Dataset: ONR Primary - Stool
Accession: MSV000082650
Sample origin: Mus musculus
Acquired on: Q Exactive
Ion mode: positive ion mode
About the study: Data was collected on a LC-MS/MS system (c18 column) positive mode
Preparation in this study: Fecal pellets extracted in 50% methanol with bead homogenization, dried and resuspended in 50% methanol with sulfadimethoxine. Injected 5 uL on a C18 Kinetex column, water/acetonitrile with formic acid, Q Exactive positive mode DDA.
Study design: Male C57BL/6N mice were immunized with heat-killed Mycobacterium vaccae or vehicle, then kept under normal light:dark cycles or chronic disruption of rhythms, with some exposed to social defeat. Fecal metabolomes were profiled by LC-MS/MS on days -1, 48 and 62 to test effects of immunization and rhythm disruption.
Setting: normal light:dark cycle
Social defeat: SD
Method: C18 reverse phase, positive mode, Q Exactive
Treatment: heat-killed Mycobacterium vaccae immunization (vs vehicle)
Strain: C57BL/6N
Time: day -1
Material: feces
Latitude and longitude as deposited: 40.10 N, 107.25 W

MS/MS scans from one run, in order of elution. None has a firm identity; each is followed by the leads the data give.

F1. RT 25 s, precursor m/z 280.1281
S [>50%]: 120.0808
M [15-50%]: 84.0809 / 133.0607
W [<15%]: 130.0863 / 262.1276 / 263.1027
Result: [M+H]+ of C13H17N3O4; a weak lead is Phe-Asn, NC(=O)CC(NC(=O)C(N)Cc1ccccc1)C(=O)O or something close to it. Likely class: Carboxylic acids and derivatives. Estimated probability 0.58.
Structure candidates for C13H17N3O4 [M+H]+, most likely first: Phe-Asn, NC(=O)CC(NC(=O)C(N)Cc1ccccc1)C(=O)O, p=58%; not listed, p=42%

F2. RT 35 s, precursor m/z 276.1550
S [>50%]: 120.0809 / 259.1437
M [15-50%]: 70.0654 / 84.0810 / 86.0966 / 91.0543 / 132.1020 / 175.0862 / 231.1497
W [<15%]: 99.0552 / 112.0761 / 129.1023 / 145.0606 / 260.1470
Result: Ion C11H22N3O5+, likely [M+H]+ of C11H21N3O5; structure open. Estimated probability 0.97.

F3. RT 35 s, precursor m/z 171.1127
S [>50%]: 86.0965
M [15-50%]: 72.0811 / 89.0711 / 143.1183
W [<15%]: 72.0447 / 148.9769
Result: Mass differences fit CO to 143.1183. Main product ions: 86.0965 C5H12N+, 72.0811 C4H10N+. Ion C8H15N2O2+, likely [M+H]+ of C8H14N2O2; structure open. Estimated probability 0.72.
Structure candidates for C8H14N2O2 [M+H]+, most likely first: 2-methyl-5-propan-2-yl-2,5-dihydropyrazine-3,6-diol, CC1N=C(O)C(C(C)C)N=C1O, p=7%; 3-(2-methylpropyl)piperazine-2,5-dione, CC(C)CC1NC(=O)CNC1=O, p=4%; not listed, p=89%

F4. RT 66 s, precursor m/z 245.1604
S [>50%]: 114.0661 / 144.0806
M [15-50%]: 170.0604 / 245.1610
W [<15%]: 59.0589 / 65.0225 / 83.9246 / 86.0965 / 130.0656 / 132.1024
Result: Ion C10H21N4O3+, likely [M+H]+ of C10H20N4O3; structure open. Likely class: Carboxylic acids and derivatives. A better scan would help confirm this. Estimated probability 0.90.
Structure candidates for C10H20N4O3 [M+H]+, most likely first: CCC(C)C(NC(=O)CN(C)C(=N)N)C(=O)O, p=10%; CC(C)CC(NC(=O)CN(C)C(=N)N)C(=O)O, p=9%; not listed, p=81%

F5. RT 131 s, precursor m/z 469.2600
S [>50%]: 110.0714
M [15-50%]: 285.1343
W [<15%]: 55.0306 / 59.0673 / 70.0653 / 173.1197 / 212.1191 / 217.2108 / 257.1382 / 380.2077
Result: Small ions: 110.0714 C5H8N3+, 70.0653 C4H8N+. Formula: undetermined. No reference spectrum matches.

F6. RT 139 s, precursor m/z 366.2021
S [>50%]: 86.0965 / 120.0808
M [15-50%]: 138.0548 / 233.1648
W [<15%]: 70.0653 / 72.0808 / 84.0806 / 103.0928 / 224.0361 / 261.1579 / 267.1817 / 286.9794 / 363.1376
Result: Fragment formulas: 233.1648 C14H21N2O+, 138.0548 C7H8NO2+, 120.0808 C8H10N+, 86.0965 C5H12N+. [M+H]+ of C18H27N3O5; a weak lead is Phe-Leu-Ser, CC(C)CC(NC(=O)C(N)Cc1ccccc1)C(=O)NC(CO)C(=O)O or something close to it. Likely class: Polypeptides. Estimated probability 0.52.
Structure candidates for C18H27N3O5 [M+H]+, most likely first: Phe-Ile-Ser, CCC(C)C(NC(=O)C(N)Cc1ccccc1)C(=O)NC(CO)C(=O)O, p=17%; Phe-Leu-Ser, CC(C)CC(NC(=O)C(N)Cc1ccccc1)C(=O)NC(CO)C(=O)O, p=17%; Leu-Phe-Ser, CC(C)CC(N)C(=O)NC(Cc1ccccc1)C(=O)NC(CO)C(=O)O, p=3%; not listed, p=63%

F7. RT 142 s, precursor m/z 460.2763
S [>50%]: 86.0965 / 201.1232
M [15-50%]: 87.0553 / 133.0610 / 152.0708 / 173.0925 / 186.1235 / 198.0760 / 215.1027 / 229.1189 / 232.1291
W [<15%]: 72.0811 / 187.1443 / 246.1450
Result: Ion formula probably C20H38N5O7+. Estimated probability 0.58.

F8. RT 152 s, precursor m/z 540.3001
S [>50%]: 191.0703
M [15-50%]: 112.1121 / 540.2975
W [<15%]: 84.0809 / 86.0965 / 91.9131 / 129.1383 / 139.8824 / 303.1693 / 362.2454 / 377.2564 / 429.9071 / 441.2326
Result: Small ions: 129.1383 C7H17N2+, 112.1121 C7H14N+, 86.0965 C5H12N+. Formula: undetermined. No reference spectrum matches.

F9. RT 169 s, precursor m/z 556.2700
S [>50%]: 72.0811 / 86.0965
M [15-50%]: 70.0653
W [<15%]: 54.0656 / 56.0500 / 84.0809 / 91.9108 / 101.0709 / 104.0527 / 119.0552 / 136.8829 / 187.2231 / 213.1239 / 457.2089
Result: Small ions: 86.0965 C5H12N+, 72.0811 C4H10N+, 70.0653 C4H8N+. Candidate ion formulas, none certain: C22H42N3O13+ (score 0.39, explains 65%). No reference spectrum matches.

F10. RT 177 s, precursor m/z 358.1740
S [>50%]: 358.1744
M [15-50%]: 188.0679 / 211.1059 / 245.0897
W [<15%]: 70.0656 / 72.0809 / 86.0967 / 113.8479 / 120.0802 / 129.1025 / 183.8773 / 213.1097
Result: Small ions: 129.1025 C6H13N2O+, 86.0967 C5H12N+, 72.0809 C4H10N+. Formula: undetermined. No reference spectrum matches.

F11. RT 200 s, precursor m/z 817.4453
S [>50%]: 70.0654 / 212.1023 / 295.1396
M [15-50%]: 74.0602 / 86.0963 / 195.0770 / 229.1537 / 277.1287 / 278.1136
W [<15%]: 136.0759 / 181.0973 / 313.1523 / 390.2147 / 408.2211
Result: Ion formula probably C39H61N8O11+. Estimated probability 0.56.

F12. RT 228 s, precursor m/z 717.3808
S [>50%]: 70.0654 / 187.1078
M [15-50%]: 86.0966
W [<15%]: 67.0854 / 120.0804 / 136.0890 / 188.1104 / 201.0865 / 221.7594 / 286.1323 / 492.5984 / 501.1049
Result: Small ions: 120.0804 C8H10N+, 86.0966 C5H12N+, 70.0654 C4H8N+. Formula: undetermined. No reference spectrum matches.

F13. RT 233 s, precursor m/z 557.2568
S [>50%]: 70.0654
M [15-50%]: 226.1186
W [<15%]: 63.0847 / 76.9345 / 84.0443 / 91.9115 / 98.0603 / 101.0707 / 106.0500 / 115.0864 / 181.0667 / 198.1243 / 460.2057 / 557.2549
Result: Small ions: 115.0864 C5H11N2O+, 106.0500 C3H8NO3+, 70.0654 C4H8N+. Formula: undetermined. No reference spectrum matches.

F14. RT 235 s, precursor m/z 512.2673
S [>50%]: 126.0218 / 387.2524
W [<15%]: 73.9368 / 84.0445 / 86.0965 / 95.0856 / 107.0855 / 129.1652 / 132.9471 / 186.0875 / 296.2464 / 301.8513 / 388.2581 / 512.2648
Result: Peaks explained: 387.2524 C24H35O4+, 126.0218 C2H8NO3S+, 107.0855 C8H11+, 86.0965 C5H12N+. Ion formula probably C26H42NO7S+. Estimated probability 0.63.

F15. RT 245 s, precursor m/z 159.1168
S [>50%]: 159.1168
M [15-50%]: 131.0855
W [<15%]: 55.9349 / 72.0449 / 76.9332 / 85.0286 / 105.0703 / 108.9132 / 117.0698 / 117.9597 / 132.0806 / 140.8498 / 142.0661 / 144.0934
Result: Mass differences fit C2H4 to 131.0855, C3H6 to 117.0698. Ion C12H15+, likely [M+H-H2O]+ of C12H16O; structure open. A better scan would help confirm this. Estimated probability 0.73.
Structure candidates for C12H16O [M+H-H2O]+, most likely first: 1,6-dimethyl-3,4-dihydro-2H-naphthalen-1-ol, Cc1ccc2c(c1)CCCC2(C)O, p=8%; 4,6-dimethyl-1,2,3,4-tetrahydronaphthalen-1-ol, Cc1ccc2c(c1)C(C)CCC2O, p=8%; 2,2,4-trimethyl-1,3-dihydroinden-1-ol, Cc1cccc2c1CC(C)(C)C2O, p=4%; 2,2,6-trimethyl-1,3-dihydroinden-1-ol, Cc1ccc2c(c1)C(O)C(C)(C)C2, p=3%; not listed, p=77%

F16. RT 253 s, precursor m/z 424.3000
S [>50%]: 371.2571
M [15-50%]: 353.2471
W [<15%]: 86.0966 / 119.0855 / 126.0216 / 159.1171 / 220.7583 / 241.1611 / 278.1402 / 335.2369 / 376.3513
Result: Small ions: 159.1171 C12H15+, 119.0855 C9H11+, 86.0966 C5H12N+. Formula: undetermined. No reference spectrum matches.

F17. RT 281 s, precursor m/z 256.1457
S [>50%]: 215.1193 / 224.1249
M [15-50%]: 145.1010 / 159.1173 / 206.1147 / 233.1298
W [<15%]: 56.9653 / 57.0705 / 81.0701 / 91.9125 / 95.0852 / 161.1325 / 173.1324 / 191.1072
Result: Small ions: 173.1324 C13H17+, 159.1173 C12H15+, 145.1010 C11H13+. Formula: undetermined. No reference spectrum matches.

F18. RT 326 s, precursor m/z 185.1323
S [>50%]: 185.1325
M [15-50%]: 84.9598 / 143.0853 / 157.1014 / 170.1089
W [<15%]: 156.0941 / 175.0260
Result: Mass differences fit C2H4 to 157.1014, C3H6 to 143.0853. Assigned ions: 157.1014 C12H13+, 143.0853 C11H11+. Composition C14H17+; not identified further. Estimated probability 0.99.

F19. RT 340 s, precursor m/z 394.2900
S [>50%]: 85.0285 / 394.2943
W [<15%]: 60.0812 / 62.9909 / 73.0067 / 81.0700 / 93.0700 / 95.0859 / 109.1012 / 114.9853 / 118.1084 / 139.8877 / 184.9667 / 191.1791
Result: Small ions: 93.0700 C7H9+, 85.0285 C4H5O2+, 60.0812 C3H10N+. Formula: undetermined. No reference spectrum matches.

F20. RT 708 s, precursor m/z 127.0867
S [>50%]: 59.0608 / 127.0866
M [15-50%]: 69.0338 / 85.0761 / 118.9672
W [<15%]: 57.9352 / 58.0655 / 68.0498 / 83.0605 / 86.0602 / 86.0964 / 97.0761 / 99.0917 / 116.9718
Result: Mass differences fit CO to 99.0917, CH2O to 97.0761, C2H2O to 85.0761. Assigned ions: 85.0761 C4H9N2+, 69.0338 C4H5O+, 59.0608 C2H7N2+. Ion C6H11N2O+, likely [M+H]+ of C6H10N2O; structure open. Estimated probability 0.89.
Structure candidates for C6H10N2O [M+H]+, most likely first: 2,4-dimethyl-4,5-dihydro-1H-pyrimidin-6-one, CC1=NC(C)CC(=O)N1, p=45%; 2-methyl-1,4,5,6-tetrahydro-1,3-diazepin-7-one, CC1=NCCCC(=O)N1, p=6%; not listed, p=49%
